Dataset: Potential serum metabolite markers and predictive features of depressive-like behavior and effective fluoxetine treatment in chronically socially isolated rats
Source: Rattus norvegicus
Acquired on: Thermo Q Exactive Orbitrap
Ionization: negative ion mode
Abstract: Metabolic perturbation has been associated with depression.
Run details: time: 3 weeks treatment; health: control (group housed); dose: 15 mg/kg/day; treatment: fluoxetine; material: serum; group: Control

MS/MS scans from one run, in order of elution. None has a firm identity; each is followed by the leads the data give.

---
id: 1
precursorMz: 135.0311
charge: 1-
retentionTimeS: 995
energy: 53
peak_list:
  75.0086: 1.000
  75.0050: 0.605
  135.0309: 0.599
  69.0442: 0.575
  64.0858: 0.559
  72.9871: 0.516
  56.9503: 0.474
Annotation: Ion formula probably C5H3N4O-. Much of the strong signal is not assigned to this ion.

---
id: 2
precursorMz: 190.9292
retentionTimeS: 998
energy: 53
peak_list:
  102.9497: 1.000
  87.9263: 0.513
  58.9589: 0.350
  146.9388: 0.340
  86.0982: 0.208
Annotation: Likely inorganic or metal-containing ion.

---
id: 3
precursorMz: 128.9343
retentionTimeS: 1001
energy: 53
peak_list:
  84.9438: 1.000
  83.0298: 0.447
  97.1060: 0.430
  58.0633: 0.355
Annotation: Likely inorganic or metal-containing ion. A better scan would help confirm this. The spectrum may be mixed.

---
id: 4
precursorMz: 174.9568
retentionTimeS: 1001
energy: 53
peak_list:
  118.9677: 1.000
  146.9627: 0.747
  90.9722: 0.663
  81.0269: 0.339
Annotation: Likely inorganic or metal-containing ion. A better scan would help confirm this.

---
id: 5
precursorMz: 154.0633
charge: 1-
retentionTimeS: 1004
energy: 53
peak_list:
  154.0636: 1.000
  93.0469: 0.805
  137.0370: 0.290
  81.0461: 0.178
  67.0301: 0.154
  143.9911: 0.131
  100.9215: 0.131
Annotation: Mass differences fit NH3 to 137.0370.

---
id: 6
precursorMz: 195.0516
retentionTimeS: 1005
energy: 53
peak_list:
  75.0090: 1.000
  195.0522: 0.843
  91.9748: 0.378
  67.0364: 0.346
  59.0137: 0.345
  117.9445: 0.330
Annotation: Ion formula probably C7H7N4O3-. A better scan would help confirm this.
Peak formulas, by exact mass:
59.0137: C2H3O2- (loss of C5H4N4O)
75.0090: C2H3O3- (loss of C5H4N4)
195.0522: C7H7N4O3- (precursor)

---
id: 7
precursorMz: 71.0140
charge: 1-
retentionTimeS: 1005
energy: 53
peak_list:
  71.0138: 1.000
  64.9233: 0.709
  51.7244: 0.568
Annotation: Ion formula probably C3H3O2-. This ion alone may not settle the call.

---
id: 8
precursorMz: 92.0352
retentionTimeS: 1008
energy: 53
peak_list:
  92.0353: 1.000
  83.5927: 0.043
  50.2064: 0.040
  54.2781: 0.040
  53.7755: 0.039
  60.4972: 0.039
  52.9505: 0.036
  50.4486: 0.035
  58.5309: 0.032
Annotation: Ion formula probably C2H6NO3-. A better scan would help confirm this.

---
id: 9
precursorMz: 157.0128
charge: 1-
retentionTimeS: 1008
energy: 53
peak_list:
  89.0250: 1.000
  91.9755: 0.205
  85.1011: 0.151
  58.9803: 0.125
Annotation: Ion formula probably C5H2N4NaO-. This ion alone may not settle the call. Much of the strong signal is not assigned to this ion.

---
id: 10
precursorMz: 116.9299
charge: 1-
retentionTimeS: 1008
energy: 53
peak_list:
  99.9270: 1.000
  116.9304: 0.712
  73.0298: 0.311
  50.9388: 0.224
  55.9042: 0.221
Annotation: Likely inorganic or metal-containing ion. The spectrum may be mixed.

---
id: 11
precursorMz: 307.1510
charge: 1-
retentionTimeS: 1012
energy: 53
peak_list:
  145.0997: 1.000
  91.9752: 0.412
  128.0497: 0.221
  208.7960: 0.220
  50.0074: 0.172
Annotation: Ion formula probably C12H23N2O7-. A better scan would help confirm this.
Possible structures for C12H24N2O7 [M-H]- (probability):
fructosyl-lysine, NC(CCCCNCC(=O)C(O)C(O)C(O)CO)C(=O)O 0.30
NCCCCC(NC1OC(CO)C(O)C(O)C1O)C(=O)O 0.04
something else 0.66
Peak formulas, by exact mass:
145.0997: C6H13N2O2- (loss of C6H10O5)

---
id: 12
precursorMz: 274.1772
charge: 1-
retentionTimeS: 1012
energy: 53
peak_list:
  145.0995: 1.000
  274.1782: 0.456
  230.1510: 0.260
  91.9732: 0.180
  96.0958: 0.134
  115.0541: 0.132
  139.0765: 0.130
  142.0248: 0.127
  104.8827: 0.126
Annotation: Ion formula probably C12H24N3O4-.
Peak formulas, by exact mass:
139.0765: C8H11O2- (loss of C4H13N3O2)
145.0995: C6H13N2O2- (loss of C6H11NO2)
230.1510: C10H20N3O3- (loss of C2H4O)
274.1782: C12H24N3O4- (precursor)

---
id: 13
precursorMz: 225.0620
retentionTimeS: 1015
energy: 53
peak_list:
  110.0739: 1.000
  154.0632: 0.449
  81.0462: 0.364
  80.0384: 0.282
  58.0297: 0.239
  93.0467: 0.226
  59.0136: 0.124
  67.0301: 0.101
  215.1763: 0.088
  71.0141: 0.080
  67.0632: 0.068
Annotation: Ion formula probably C8H9N4O4-. This ion alone may not settle the call. The spectrum may be mixed.
Peak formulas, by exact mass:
58.0297: C2H4NO- (loss of C6H5N3O3)
59.0136: C2H3O2- (loss of C6H6N4O2)
67.0301: C3H3N2- (loss of C5H6N2O4)
71.0141: C3H3O2- (loss of C5H6N4O2)
80.0384: C4H4N2-•
81.0462: C4H5N2- (loss of C4H4N2O4)
93.0467: C5H5N2- (loss of C3H4N2O4)
154.0632: C6H8N3O2- (loss of C2HNO2)

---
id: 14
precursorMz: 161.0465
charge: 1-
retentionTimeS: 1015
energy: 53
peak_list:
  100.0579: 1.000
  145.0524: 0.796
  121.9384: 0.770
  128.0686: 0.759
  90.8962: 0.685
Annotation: Ion formula probably C7H5N4O-. This ion alone may not settle the call. Much of the strong signal is not assigned to this ion.

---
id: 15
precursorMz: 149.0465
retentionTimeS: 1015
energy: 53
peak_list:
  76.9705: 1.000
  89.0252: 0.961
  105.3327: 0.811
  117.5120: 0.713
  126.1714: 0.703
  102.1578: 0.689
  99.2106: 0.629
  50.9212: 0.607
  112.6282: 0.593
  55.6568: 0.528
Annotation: Ion formula probably C6H5N4O-. Much of the strong signal is not assigned to this ion.

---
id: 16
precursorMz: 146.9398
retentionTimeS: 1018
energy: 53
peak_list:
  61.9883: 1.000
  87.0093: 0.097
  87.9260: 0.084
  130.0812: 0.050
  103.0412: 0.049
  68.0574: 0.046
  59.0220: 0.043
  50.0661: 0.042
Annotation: Likely inorganic or metal-containing ion. A better scan would help confirm this. The spectrum may be mixed.

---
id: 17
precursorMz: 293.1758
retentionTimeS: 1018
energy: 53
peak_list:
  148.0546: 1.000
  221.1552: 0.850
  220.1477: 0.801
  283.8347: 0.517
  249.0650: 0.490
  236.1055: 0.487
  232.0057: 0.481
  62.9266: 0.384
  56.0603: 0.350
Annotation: Ion formula probably C17H25O4-. Much of the strong signal is not assigned to this ion.

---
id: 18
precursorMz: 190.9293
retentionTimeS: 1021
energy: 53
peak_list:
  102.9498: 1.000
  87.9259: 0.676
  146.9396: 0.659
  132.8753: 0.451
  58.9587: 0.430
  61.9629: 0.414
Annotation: Likely inorganic or metal-containing ion.

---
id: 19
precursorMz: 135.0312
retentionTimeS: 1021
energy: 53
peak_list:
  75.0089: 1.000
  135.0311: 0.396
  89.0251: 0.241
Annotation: Ion formula probably C5H3N4O-. A better scan would help confirm this.

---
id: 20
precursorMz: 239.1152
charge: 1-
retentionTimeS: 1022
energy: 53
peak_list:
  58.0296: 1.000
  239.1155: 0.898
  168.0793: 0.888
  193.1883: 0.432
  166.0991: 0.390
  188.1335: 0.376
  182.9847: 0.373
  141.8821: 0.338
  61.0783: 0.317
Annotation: [M-H]- of C10H16N4O3; best candidate, uncertain: Anserine, Cn1cncc1CC(NC(=O)CCN)C(=O)O.
Possible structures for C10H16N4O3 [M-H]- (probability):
Anserine, Cn1cncc1CC(NC(=O)CCN)C(=O)O 0.64
Balenine, Cn1cnc(CC(NC(=O)CCN)C(=O)O)c1 0.09
something else 0.27
Peak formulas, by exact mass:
58.0296: C2H4NO- (loss of C8H11N3O2)
61.0783: C2H9N2- (loss of C8H6N2O3)
166.0991: C8H12N3O- (loss of C2H3NO2)
168.0793: C7H10N3O2- (loss of C3H5NO)
239.1155: C10H15N4O3- (precursor)

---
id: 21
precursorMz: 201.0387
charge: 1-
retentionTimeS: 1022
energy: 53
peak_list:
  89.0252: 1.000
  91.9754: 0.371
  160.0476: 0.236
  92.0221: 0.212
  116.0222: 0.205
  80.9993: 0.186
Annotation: Ion formula probably C7H6N4NaO2-. This ion alone may not settle the call.
Peak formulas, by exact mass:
80.9993: C4HO2- (loss of C3H5N4Na)

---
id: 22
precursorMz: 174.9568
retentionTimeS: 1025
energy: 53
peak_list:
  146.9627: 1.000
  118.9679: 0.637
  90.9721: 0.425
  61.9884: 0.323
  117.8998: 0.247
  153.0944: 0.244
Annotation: Likely inorganic or metal-containing ion. A better scan would help confirm this.

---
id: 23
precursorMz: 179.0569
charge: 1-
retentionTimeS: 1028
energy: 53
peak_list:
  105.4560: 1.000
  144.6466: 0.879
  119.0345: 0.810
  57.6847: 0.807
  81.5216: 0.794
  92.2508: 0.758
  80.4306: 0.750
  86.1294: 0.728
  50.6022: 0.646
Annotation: Ion formula probably C7H7N4O2-. A better scan would help confirm this. Much of the strong signal is not assigned to this ion.

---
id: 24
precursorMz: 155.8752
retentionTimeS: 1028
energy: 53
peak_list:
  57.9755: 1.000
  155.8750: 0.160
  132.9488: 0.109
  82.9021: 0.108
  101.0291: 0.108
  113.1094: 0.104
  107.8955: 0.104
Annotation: Likely inorganic or metal-containing ion.

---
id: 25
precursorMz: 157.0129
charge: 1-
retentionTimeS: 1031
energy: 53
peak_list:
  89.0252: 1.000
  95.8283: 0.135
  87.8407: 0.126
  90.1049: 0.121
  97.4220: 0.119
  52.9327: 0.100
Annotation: Ion formula probably C5H2N4NaO-. This ion alone may not settle the call. Much of the strong signal is not assigned to this ion.
